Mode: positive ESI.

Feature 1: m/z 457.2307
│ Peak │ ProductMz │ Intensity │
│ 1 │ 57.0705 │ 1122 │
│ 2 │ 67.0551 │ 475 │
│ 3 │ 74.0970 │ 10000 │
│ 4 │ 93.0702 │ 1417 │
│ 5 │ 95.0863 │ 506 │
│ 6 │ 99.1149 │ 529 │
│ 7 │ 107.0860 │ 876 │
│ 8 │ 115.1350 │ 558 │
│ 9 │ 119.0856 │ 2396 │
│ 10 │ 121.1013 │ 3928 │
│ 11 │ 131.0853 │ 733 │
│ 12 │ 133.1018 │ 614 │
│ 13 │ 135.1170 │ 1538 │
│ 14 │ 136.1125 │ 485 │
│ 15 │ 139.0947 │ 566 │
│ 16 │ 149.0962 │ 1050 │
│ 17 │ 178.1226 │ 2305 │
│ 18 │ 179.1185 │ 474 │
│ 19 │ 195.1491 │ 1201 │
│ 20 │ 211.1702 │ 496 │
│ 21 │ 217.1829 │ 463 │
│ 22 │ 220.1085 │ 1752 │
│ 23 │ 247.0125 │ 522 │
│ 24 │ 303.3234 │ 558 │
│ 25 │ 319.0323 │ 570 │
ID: Small ions: 149.0962 C10H13O+, 135.1170 C10H15+, 133.1018 C10H13+, 121.1013 C9H13+, 119.0856 C9H11+, 107.0860 C8H11+, 95.0863 C7H11+, 93.0702 C7H9+, 74.0970 C4H12N+. No formula scored well. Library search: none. Observed at 6.8 min.

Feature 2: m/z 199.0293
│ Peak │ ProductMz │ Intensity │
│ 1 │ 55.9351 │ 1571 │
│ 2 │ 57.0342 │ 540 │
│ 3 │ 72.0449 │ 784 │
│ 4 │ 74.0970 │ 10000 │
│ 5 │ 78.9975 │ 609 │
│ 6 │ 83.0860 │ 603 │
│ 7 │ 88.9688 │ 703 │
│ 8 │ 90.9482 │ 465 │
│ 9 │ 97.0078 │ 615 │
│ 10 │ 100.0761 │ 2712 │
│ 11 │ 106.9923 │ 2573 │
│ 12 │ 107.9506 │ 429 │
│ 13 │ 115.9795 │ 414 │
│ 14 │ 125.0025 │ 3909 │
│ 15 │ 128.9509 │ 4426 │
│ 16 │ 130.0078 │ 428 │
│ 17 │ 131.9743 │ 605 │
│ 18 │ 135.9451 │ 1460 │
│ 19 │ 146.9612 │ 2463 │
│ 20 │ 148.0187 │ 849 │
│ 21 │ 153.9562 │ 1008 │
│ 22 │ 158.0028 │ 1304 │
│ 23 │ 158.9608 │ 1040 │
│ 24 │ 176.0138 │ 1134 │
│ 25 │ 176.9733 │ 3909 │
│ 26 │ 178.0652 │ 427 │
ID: Small ions: 72.0449 C3H6NO+. No formula scored well. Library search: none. Observed at 6.8 min.

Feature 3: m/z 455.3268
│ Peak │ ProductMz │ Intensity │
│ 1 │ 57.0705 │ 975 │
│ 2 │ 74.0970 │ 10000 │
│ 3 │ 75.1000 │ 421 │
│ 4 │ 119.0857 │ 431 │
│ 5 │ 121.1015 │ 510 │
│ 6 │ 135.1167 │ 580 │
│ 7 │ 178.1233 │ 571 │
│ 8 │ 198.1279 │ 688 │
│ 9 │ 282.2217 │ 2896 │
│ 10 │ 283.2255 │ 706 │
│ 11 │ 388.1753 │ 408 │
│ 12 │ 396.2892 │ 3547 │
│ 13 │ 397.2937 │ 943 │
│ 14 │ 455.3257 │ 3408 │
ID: Small ions: 121.1015 C9H13+, 74.0970 C4H12N+. No formula scored well. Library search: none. Observed at 6.9 min.

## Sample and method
Source given for the study: environmental samples
Mass spectrometer: Q Exactive HF
Preparation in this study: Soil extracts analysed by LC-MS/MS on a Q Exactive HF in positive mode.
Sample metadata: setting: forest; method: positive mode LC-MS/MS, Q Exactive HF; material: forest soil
Title: Tuebingen Forest Soil Meta-Metabolome
